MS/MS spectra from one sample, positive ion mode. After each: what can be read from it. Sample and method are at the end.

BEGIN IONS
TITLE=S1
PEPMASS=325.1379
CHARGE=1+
57.0341 5 C3H5O+
70.0875 4
72.0812 6 C4H10N+
76.0233 3
84.0809 9 C5H10N+
85.0287 6 C4H5O2+
86.0965 15 C5H12N+
116.0708 5 C5H10NO2+
122.0967 5 C8H12N+
125.9614 4
152.1077 4
169.0921 4
178.1370 5
195.0771 5 C9H11N2O3+
212.0533 100 C7H11NNaO5+
213.0577 6
223.7929 5
242.2869 4
243.1360 5
258.2065 5
325.1377 94 C13H22N2NaO6+ precursor
END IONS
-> Best ion formula, uncertain: C13H22N2NaO6+. This ion alone may not settle the call. Retention 159 s.

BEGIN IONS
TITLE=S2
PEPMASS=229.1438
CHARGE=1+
51.0616 6
57.0340 12 C3H5O+
61.0913 7
67.0546 58 C5H7+
71.0495 13 C4H7O+
72.0812 8
73.9556 6
81.0701 12 C6H9+
85.0652 7 C5H9O+
95.0493 6 C6H7O+
95.0856 14 C7H11+
100.0060 6
100.1124 9
103.0390 9 C4H7O3+
104.8931 7
109.0649 13 C7H9O+
109.1014 100 C8H13+
119.0859 11 C9H11+
123.0804 9 C8H11O+
123.8956 8
152.8927 8
155.1069 21 C9H15O2+ (loss of C3H6O2)
165.0910 8 C10H13O2+ (loss of C2H8O2)
173.1177 25 C9H17O3+ (loss of C3H4O)
175.1118 10 C12H15O+ (loss of 3 H2O)
193.8652 8
229.1441 34 C12H21O4+ precursor
END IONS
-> Likely formula C12H20O4 ([M+H]+, ion C12H21O4+). This scan alone may not settle the call. Retention 176 s.

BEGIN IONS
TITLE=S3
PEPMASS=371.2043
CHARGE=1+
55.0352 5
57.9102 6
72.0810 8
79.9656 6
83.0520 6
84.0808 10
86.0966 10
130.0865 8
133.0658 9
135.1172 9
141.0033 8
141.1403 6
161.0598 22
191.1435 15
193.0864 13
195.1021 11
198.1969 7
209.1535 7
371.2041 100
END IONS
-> Low-mass fragments fit 135.1172 C10H15+, 130.0865 C6H12NO2+, 86.0966 C5H12N+, 84.0808 C5H10N+, 72.0810 C4H10N+. Commonly read as 86.0966 (leucine or isoleucine immonium), 84.0808 (lysine or pipecolate immonium), though other structures fit. No formula scored well. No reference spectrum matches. Retention 187 s.

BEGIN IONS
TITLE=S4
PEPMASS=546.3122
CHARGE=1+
81.0701 6 C6H9+
93.0701 4
95.0856 5 C7H11+
105.0700 7 C8H9+
107.0856 6 C8H11+
121.1014 5 C9H13+
126.0223 12 C2H8NO3S+
133.1015 6 C10H13+
138.0223 24 C3H8NO3S+
145.1015 4
147.1171 6 C11H15+
156.0327 100 C3H10NO4S+
157.1015 5 C12H13+
159.1168 10 C12H15+
171.1169 6 C13H15+
197.0813 34 C10H13O4+
198.0851 5
199.1486 11 C15H19+
209.1329 20 C16H17+
210.1366 4
211.1484 7 C16H19+
213.1641 10 C16H21+
223.1482 5 C17H19+
225.1639 5 C17H21+
227.1431 15 C16H19O+
227.1795 6 C17H23+
238.0744 7 C8H16NO5S+
241.1591 4 C17H21O+
281.2260 8 C21H29+
319.2423 19 C24H31+
320.2458 5
337.2527 31 C24H33O+
338.2567 9
476.2465 5 C26H38NO5S+ (loss of CH10O3)
492.2785 21 C27H42NO5S+ (loss of 3 H2O)
493.2805 7
END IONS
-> [M+H]+ of C27H47NO8S; a weak lead is CC(CCC(=O)NC(CO)CS(=O)(=O)O)C1CCC2C3C(O)CC4CC(O)CCC4(C)C3CC(O)C12C or something close to it. Retention 213 s.
Candidates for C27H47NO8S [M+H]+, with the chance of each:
  CC(CCC(=O)NC(CO)CS(=O)(=O)O)C1CCC2C3C(O)CC4CC(O)CCC4(C)C3CC(O)C12C, p=0.41
  not listed, p=0.59

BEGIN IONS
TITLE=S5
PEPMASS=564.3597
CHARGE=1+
81.0700 12 C6H9+
83.0856 8 C6H11+
91.8887 7
95.0856 11 C7H11+
107.0857 12 C8H11+
109.1014 12 C8H13+
119.0858 7 C9H11+
121.1015 13 C9H13+
123.1171 71 C9H15+
124.1206 7
135.1171 7 C10H15+
141.1278 57 C9H17O+
145.1016 16 C11H13+
147.1171 22 C11H15+
149.1326 6 C11H17+
159.1170 15 C12H15+
161.1325 14 C12H17+
173.1329 8 C13H17+
213.1644 11 C16H21+
215.1795 9 C16H23+
253.1950 14 C19H25+
255.2108 8 C19H27+
269.1898 7 C19H25O+
269.2264 12 C20H29+
271.2056 24 C19H27O+
299.2370 8 C21H31O+
325.2527 14
326.2561 6
327.2683 9
377.3212 15
395.3310 91
396.3341 34
413.3416 100
414.3448 37
431.3520 14
448.3784 7
END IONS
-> Likely formula C28H50O8S ([M+NH4]+, ion C28H54NO8S+). Retention 257 s.
Candidates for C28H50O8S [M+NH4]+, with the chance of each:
  CC(CCC(C)(O)C(C)(C)OS(=O)(=O)O)C1CCC2C3C(O)CC4CC(O)CCC4(C)C3CC(O)C12C (in silico), p=0.13
  not listed, p=0.87

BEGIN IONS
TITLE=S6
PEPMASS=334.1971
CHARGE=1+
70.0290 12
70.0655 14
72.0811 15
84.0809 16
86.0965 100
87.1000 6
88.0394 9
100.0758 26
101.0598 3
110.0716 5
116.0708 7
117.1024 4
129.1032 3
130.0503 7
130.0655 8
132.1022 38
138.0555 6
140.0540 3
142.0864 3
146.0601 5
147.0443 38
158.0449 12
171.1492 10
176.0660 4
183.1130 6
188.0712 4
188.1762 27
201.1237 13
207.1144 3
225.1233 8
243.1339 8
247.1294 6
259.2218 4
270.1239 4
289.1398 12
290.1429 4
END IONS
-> Mass differences fit C2H7N to 289.1398. Low-mass fragments fit 171.1492 C9H19N2O+, 158.0449 C6H8NO4+, 132.1022 C6H14NO2+, 130.0655 C9H8N+, 130.0503 C5H8NO3+, 116.0708 C5H10NO2+, 100.0758 C5H10NO+, 88.0394 C3H6NO2+, 86.0965 C5H12N+, 84.0809 C5H10N+, 72.0811 C4H10N+, 70.0655 C4H8N+, 70.0290 C3H4NO+. Commonly read as 86.0965 (leucine or isoleucine immonium), 84.0809 (lysine or pipecolate immonium), though other structures fit. No formula scored well. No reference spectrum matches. Retention 130 s.

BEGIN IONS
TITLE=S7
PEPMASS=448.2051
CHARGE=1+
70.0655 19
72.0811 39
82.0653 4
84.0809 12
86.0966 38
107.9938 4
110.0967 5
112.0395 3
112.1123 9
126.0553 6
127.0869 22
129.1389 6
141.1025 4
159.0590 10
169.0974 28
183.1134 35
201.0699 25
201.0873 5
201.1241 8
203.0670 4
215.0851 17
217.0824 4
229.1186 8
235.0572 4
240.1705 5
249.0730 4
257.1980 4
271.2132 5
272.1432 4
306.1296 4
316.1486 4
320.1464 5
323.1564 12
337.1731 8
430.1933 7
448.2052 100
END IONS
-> Low-mass fragments fit 169.0974 C8H13N2O2+, 141.1025 C7H13N2O+, 129.1389 C7H17N2+, 127.0869 C6H11N2O+, 126.0553 C6H8NO2+, 112.1123 C7H14N+, 112.0395 C5H6NO2+, 110.0967 C7H12N+, 86.0966 C5H12N+, 84.0809 C5H10N+, 82.0653 C5H8N+, 72.0811 C4H10N+, 70.0655 C4H8N+. Commonly read as 86.0966 (leucine or isoleucine immonium), 84.0809 (lysine or pipecolate immonium), 70.0655 (proline immonium), though other structures fit. No formula scored well. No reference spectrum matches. Retention 34 s.

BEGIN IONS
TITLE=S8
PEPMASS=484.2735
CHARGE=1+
54.0297 4
70.0655 9 C4H8N+
72.9259 5
78.1071 5
81.0701 5 C6H9+
86.0966 17 C5H12N+
91.8882 11
93.0700 7 C7H9+
95.0857 10 C7H11+
98.9449 5
107.0859 6 C8H11+
121.1016 5 C9H13+
126.0223 100 C2H8NO3S+
127.0259 6
129.0700 7 C10H9+
135.1175 5 C10H15+
141.9266 5
147.1171 7 C11H15+
159.1171 9 C12H15+
199.1489 7 C15H19+
218.9301 5
263.8800 5
305.2265 12 C23H29+
323.2374 20 C23H31O+
341.2477 6 C23H33O2+
467.2649 6
END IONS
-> Likely formula C25H41NO6S ([M+H]+, ion C25H42NO6S+). Retention 185 s.
Candidates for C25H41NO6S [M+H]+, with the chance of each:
  CC12CCC3C(C(O)CC4CC(=O)CCC43C)C1CCC2CCCC(=O)NCCS(=O)(=O)O, p=0.12
  CC(CC(=O)NCCS(=O)(=O)O)C1CCC2C3C(O)CC4CC(=O)CCC4(C)C3CCC12C (in silico), p=0.06
  not listed, p=0.82

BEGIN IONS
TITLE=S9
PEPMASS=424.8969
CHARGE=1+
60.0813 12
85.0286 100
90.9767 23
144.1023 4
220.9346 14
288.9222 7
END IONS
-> Low-mass fragments fit 85.0286 C4H5O2+, 60.0813 C3H10N+. Commonly read as 85.0286 (the acylcarnitine marker), though other structures fit. No formula scored well. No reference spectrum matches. Retention 323 s.

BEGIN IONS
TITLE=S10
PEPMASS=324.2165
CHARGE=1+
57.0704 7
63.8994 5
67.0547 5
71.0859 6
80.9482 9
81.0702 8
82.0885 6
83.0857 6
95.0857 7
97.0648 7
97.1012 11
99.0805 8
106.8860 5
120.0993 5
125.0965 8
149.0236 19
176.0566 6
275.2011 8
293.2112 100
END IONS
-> Best ion formula, uncertain: C18H30NO4+. This scan alone may not settle the call. Retention 347 s.

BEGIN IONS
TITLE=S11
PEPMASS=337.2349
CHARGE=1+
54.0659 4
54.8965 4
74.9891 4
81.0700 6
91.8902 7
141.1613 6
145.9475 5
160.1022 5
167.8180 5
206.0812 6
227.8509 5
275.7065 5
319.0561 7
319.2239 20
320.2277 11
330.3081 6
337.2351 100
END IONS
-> Mass differences fit H2O to 319.2239. Low-mass fragments fit 81.0700 C6H9+. No formula scored well. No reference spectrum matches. Retention 253 s.

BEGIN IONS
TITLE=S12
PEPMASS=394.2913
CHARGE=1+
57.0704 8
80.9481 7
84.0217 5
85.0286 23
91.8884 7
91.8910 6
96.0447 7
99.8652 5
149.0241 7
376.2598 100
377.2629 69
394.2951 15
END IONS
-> Low-mass fragments fit 96.0447 C5H6NO+, 85.0286 C4H5O2+, 57.0704 C4H9+. No formula scored well. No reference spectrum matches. Retention 282 s.

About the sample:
Organism: Mus musculus
Acquired on: Q Exactive
This injection: material: feces; treatment: mono-colonized with Paraprevotella xylaniphila
Dataset: Mono-Colonized GF Reporter Mice
MassIVE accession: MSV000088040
